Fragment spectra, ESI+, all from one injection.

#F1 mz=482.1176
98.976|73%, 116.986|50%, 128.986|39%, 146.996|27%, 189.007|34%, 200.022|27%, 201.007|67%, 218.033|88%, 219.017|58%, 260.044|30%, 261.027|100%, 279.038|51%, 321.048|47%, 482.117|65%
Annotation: Mass differences fit C8H13NO5 to 279.038. No confident formula. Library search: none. CE 27.5.

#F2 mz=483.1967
85.029|10% "C4H5O2+", 138.091|25% "C8H12NO+", 156.065|21% "C7H10NO3+", 166.086|38% "C9H12NO2+", 206.083|10% "C14H10N2+•", 239.118|15% "C15H15N2O+", 262.107|8% "C14H16NO4+", 267.113|29%, 272.115|11% "C15H16N2O3+•", 276.123|10% "C15H18NO4+", 285.123|28% "C16H17N2O3+", 303.133|32% "C16H19N2O4+", 304.116|10% "C13H20O8+•", 321.144|100% "C16H21N2O5+"
Annotation: C22H31N2O10+; most likely C22H30N2O10 as [M+H]+. No structure assigned. CE 27.5.

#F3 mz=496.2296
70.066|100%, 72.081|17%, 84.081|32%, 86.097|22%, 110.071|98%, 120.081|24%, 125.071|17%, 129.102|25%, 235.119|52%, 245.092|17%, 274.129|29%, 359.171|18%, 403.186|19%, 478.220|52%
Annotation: Mass differences fit H2O to 478.220. By mass alone: 129.102 C6H13N2O+, 125.071 C6H9N2O+, 120.081 C8H10N+, 110.071 C5H8N3+, 86.097 C5H12N+, 84.081 C5H10N+, 72.081 C4H10N+. Possible markers: 120.081 (phenylalanine immonium), 110.071 (histidine immonium), 86.097 (leucine or isoleucine immonium). No confident formula. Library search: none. CE 27.5.

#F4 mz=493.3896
55.055|93% "C4H7+", 67.055|35% "C5H7+", 81.070|78% "C6H9+", 83.086|99% "C6H11+", 91.055|21% "C7H7+", 93.070|26% "C7H9+", 95.086|91% "C7H11+", 105.070|22% "C8H9+", 119.086|32% "C9H11+", 133.101|21% "C10H13+", 137.132|20% "C10H17+", 161.132|100% "C12H17+", 179.143|95% "C12H19O+", 197.153|24% "C12H21O2+"
Annotation: Tentative composition C30H53O5+. CE 27.5.

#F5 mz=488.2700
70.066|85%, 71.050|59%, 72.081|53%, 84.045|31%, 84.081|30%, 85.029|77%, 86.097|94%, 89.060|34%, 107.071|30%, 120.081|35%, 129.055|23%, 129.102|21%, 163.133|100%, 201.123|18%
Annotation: By mass alone: 163.133 C8H19O3+, 129.102 C6H13N2O+, 129.055 C6H9O3+, 120.081 C8H10N+, 107.071 C4H11O3+, 89.060 C4H9O2+, 86.097 C5H12N+, 85.029 C4H5O2+, 84.081 C5H10N+, 84.045 C4H6NO+, 72.081 C4H10N+. Possible markers: 120.081 (phenylalanine immonium), 89.060 (polyethylene glycol unit), 86.097 (leucine or isoleucine immonium). No confident formula. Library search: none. CE 27.5.

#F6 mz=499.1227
70.066|5%, 72.081|2%, 84.081|2%, 86.097|2%, 91.055|9% "C7H7+", 119.049|21% "C8H7O+", 147.044|100% "C9H7O2+"
Annotation: Tentative composition C25H23O11+. CE 27.5.

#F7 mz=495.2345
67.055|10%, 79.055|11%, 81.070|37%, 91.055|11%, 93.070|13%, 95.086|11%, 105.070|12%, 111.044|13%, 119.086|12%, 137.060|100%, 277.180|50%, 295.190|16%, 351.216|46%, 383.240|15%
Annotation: By mass alone: 119.086 C9H11+, 111.044 C6H7O2+, 105.070 C8H9+, 95.086 C7H11+, 93.070 C7H9+, 91.055 C7H7+, 81.070 C6H9+, 79.055 C6H7+, 67.055 C5H7+. No confident formula. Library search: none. CE 27.5.

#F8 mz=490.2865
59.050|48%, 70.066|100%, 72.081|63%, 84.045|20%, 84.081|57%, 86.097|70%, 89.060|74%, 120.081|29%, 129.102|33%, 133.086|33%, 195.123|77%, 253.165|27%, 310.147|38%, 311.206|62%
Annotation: By mass alone: 133.086 C6H13O3+, 129.102 C6H13N2O+, 120.081 C8H10N+, 89.060 C4H9O2+, 86.097 C5H12N+, 84.081 C5H10N+, 84.045 C4H6NO+, 72.081 C4H10N+. Possible markers: 133.086 (polyethylene glycol unit), 120.081 (phenylalanine immonium), 89.060 (polyethylene glycol unit). No confident formula. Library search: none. CE 27.5.

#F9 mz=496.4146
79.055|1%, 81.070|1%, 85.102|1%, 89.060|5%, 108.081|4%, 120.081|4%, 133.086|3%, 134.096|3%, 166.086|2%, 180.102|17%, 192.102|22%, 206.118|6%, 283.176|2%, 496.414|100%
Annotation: By mass alone: 134.096 C9H12N+, 133.086 C6H13O3+, 120.081 C8H10N+, 108.081 C7H10N+, 89.060 C4H9O2+, 85.102 C6H13+, 81.070 C6H9+, 79.055 C6H7+. Possible markers: 120.081 (phenylalanine immonium), 89.060 (polyethylene glycol unit). No confident formula. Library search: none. CE 27.5.

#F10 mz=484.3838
57.071|52% "C4H9+", 59.050|20% "C3H7O+", 69.071|5% "C5H9+", 71.086|100% "C5H11+", 85.102|52% "C6H13+", 89.060|73% "C4H9O2+", 103.076|6% "C5H11O2+", 127.148|5% "C9H19+", 133.086|56% "C6H13O3+", 177.112|30% "C8H17O4+", 185.190|12% "C12H25O+", 283.175|25% "C12H27O7+", 327.203|6% "C14H31O8+", 467.357|8% "C24H51O8+ (loss of NH3)"
Annotation: Tentatively CCCCCCCCCCOCCOCCOCCOCCOCCOCCOCCO or a related isomer (C24H50O8, [M+NH4]+). Likely class: Organooxygen compounds. CE 27.5.
Chance of each structure for C24H50O8 [M+NH4]+: CCCCCCCCCCOCCOCCOCCOCCOCCOCCOCCO 0.65; none of these 0.35

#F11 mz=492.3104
81.070|27% "C6H9+", 91.055|38% "C7H7+", 93.070|36% "C7H9+", 105.070|69% "C8H9+", 114.055|44% "C5H8NO2+", 119.086|44% "C9H11+", 140.070|31% "C7H10NO2+", 145.101|30% "C11H13+", 147.080|31% "C10H11O+", 157.101|34% "C12H13+", 165.091|73% "C10H13O2+", 203.143|27% "C14H19O+", 221.153|100% "C14H21O2+", 492.310|41% "precursor"
Annotation: Tentative composition C31H42NO4+. CE 27.5.

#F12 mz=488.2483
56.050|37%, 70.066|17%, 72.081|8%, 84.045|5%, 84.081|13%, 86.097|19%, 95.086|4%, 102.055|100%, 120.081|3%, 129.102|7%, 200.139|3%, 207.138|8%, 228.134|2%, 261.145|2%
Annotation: By mass alone: 129.102 C6H13N2O+, 102.055 C4H8NO2+, 86.097 C5H12N+, 84.081 C5H10N+, 72.081 C4H10N+, 70.066 C4H8N+. Possible markers: 86.097 (leucine or isoleucine immonium), 70.066 (proline immonium). No confident formula. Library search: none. CE 27.5.

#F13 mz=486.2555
70.066|100% "C4H8N+", 72.081|9% "C4H10N+", 84.045|8% "C4H6NO+", 84.081|10% "C5H10N+", 86.097|18% "C5H12N+", 102.055|4%, 110.071|3%, 129.102|5% "C6H13N2O+", 136.076|2%, 157.133|4% "C8H17N2O+", 187.071|7% "C7H11N2O4+", 199.107|11% "C9H15N2O3+", 227.102|11% "C10H15N2O4+", 302.134|42% "C12H20N3O6+"
Annotation: C21H36N5O8+; most likely C21H35N5O8 as [M+H]+. No structure assigned. CE 27.5.

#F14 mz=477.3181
67.055|1% "C5H7+", 81.070|2% "C6H9+", 98.985|1%, 231.135|1%, 278.926|1%, 445.292|14% "C25H42NaO5+ (loss of CH4O)", 446.299|1%, 477.318|100% "precursor"
Annotation: Tentative composition C26H46NaO6+. CE 27.5.

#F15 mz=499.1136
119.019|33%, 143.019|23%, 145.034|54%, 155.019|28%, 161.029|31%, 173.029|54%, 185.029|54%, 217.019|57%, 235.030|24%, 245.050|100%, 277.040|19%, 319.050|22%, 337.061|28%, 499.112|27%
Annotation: Mass differences fit C6H10O5 to 337.061, C6H12O6 to 319.050. Tentative formulas, best first: C22H24N2NaO8S+ 0.13. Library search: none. CE 27.5.

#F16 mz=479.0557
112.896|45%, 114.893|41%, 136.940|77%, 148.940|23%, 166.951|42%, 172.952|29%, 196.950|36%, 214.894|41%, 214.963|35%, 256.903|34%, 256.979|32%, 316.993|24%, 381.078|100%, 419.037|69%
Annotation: Likely inorganic or metal-containing ion. CE 27.5.

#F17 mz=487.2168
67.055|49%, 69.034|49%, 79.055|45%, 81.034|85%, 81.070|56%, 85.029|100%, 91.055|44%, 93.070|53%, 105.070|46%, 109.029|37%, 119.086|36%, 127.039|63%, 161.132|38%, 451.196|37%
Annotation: By mass alone: 161.132 C12H17+, 127.039 C6H7O3+, 119.086 C9H11+, 109.029 C6H5O2+, 105.070 C8H9+, 93.070 C7H9+, 91.055 C7H7+, 85.029 C4H5O2+, 81.070 C6H9+, 81.034 C5H5O+, 79.055 C6H7+, 69.034 C4H5O+. Possible markers: 91.055 (benzyl or tropylium). No confident formula. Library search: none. CE 27.5.

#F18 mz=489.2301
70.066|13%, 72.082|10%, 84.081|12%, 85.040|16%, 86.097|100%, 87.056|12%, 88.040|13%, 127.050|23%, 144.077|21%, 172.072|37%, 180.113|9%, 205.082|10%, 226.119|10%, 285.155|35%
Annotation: By mass alone: 172.072 C6H10N3O3+, 144.077 C5H10N3O2+, 127.050 C5H7N2O2+, 88.040 C3H6NO2+, 87.056 C3H7N2O+, 86.097 C5H12N+, 85.040 C3H5N2O+, 84.081 C5H10N+. Possible markers: 86.097 (leucine or isoleucine immonium). No confident formula. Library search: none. CE 27.5.

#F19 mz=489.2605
67.055|45% "C5H7+", 79.055|36% "C6H7+", 81.070|50% "C6H9+", 91.055|20% "C7H7+", 93.070|48% "C7H9+", 95.086|41% "C7H11+", 98.984|65% "H4O4P+", 107.086|27% "C8H11+", 109.101|21% "C8H13+", 121.101|21% "C9H13+", 155.010|67% "C3H8O5P+", 243.210|21%, 261.221|36% "C18H29O+", 335.257|100% "C21H35O3+"
Annotation: Tentative composition C24H42O8P+. CE 27.5.

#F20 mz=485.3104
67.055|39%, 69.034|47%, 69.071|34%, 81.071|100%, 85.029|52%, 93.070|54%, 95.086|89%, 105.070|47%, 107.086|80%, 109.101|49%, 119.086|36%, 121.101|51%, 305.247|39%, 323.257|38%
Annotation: Mass differences fit C6H12O6 to 305.247. By mass alone: 121.101 C9H13+, 119.086 C9H11+, 109.101 C8H13+, 107.086 C8H11+, 105.070 C8H9+, 95.086 C7H11+, 93.070 C7H9+, 85.029 C4H5O2+, 81.071 C6H9+. No confident formula. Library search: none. CE 27.5.

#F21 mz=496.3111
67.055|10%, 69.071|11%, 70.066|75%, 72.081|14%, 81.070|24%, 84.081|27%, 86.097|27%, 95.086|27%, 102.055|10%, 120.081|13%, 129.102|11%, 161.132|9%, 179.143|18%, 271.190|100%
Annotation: By mass alone: 161.132 C12H17+, 129.102 C6H13N2O+, 120.081 C8H10N+, 102.055 C4H8NO2+, 95.086 C7H11+, 86.097 C5H12N+, 84.081 C5H10N+, 81.070 C6H9+, 72.081 C4H10N+. Possible markers: 86.097 (leucine or isoleucine immonium), 84.081 (lysine or pipecolate immonium). No confident formula. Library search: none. CE 27.5.

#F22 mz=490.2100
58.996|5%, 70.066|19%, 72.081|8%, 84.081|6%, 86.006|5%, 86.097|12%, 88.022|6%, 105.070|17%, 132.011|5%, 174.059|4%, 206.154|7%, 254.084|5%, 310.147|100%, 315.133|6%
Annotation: Mass differences fit C6H12O6 to 310.147. By mass alone: 105.070 C8H9+, 86.097 C5H12N+, 84.081 C5H10N+. Tentative formulas, best first: C22H36NO9S+ 0.24. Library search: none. CE 27.5.

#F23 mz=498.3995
57.071|94% "C4H9+", 59.050|20% "C3H7O+", 71.086|100% "C5H11+", 85.102|95% "C6H13+", 87.044|6% "C4H7O2+", 89.060|89% "C4H9O2+", 99.117|11% "C7H15+", 103.076|6% "C5H11O2+", 133.086|62% "C6H13O3+", 141.164|8% "C10H21+", 177.112|31% "C8H17O4+", 199.206|12% "C13H27O+", 283.175|32% "C12H27O7+", 481.373|7% "C25H53O8+ (loss of NH3)"
Annotation: Tentatively CCCCCCCCCCCOCCOCCOCCOCCOCCOCCOCCO or a related isomer (C25H52O8, [M+NH4]+). Likely class: Organooxygen compounds. CE 27.5.
Chance of each structure for C25H52O8 [M+NH4]+: CCCCCCCCCCOCC(C)OCCOCCOCCOCCOCCOCCO 0.30; CCCCCCCCCCCOCCOCCOCCOCCOCCOCCOCCO 0.12; none of these 0.58

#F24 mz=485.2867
55.055|3%, 57.034|6% "C3H5O+", 57.071|27% "C4H9+", 67.055|5% "C5H7+", 69.071|3%, 71.086|16% "C5H11+", 79.060|3%, 81.070|8% "C6H9+", 85.102|5% "C6H13+", 95.086|10% "C7H11+", 98.984|9% "H4O4P+", 143.163|3%, 313.273|100% "C19H37O3+", 314.275|3%
Annotation: Tentatively the lipid LPG 16:0 (C22H45O9P, [M+H]+). CE 27.5.

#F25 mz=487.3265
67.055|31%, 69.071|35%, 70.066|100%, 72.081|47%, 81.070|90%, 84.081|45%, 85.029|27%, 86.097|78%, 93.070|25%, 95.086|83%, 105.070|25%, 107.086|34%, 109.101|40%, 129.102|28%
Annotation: By mass alone: 129.102 C6H13N2O+, 109.101 C8H13+, 107.086 C8H11+, 105.070 C8H9+, 95.086 C7H11+, 93.070 C7H9+, 86.097 C5H12N+, 85.029 C4H5O2+, 84.081 C5H10N+, 81.070 C6H9+. Possible markers: 86.097 (leucine or isoleucine immonium), 84.081 (lysine or pipecolate immonium). No confident formula. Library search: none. CE 27.5.

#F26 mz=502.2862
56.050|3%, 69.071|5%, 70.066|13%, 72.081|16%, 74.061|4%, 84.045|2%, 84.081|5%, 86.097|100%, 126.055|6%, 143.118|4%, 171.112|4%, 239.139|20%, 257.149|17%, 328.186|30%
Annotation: By mass alone: 126.055 C6H8NO2+, 86.097 C5H12N+, 84.081 C5H10N+, 72.081 C4H10N+. Possible markers: 86.097 (leucine or isoleucine immonium). No confident formula. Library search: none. CE 27.5.

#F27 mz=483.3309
55.055|28% "C4H7+", 67.055|78% "C5H7+", 79.055|64% "C6H7+", 81.070|100% "C6H9+", 91.055|56% "C7H7+", 93.070|70% "C7H9+", 95.086|51% "C7H11+", 105.070|55% "C8H9+", 107.086|44% "C8H11+", 119.086|39% "C9H11+", 121.101|27% "C9H13+", 131.086|37% "C10H11+", 355.263|35% "C24H35O2+", 373.274|27% "C24H37O3+"
Annotation: Tentative composition C27H47O7+. CE 27.5.

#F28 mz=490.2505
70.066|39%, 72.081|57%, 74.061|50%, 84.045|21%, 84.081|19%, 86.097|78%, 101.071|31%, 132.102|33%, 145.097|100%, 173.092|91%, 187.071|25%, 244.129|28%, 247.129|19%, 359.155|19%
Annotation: By mass alone: 173.092 C7H13N2O3+, 145.097 C6H13N2O2+, 132.102 C6H14NO2+, 101.071 C4H9N2O+, 86.097 C5H12N+, 84.081 C5H10N+, 84.045 C4H6NO+, 74.061 C3H8NO+. Possible markers: 86.097 (leucine or isoleucine immonium), 84.081 (lysine or pipecolate immonium), 84.045 (glutamate or glutamine fragment). No confident formula. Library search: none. CE 27.5.

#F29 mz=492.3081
55.055|12% "C4H7+", 57.034|7% "C3H5O+", 58.066|23% "C3H8N+", 67.055|25% "C5H7+", 69.071|15% "C5H9+", 79.055|7% "C6H7+", 81.070|26% "C6H9+", 83.086|7% "C6H11+", 91.055|5% "C7H7+", 93.070|7% "C7H9+", 95.086|19% "C7H11+", 109.101|7% "C8H13+", 337.273|100% "C21H37O3+", 338.276|5%
Annotation: C24H47NO7P+; most likely C24H46NO7P as [M+H]+. No structure assigned. Likely class: Glycerophospholipids. CE 27.5.
Chance of each structure for C24H46NO7P [M+H]+: CCCCCC=CCC=CCCCCCCCC(=O)OC(CO)COP(=O)(O)OCCNC (in silico) 0.09; CCCCCC=CCC=CCCCCCCCC(=O)OCC(O)COP(=O)(O)OCCNC (in silico) 0.06; none of these 0.85

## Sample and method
Organism listed for the study: Polygonatum cyrtonema
Acquired on: Q Exactive
Data set: Reference metabolome of Polygonatum cyrtonema, several tissues, redundant spectra removed
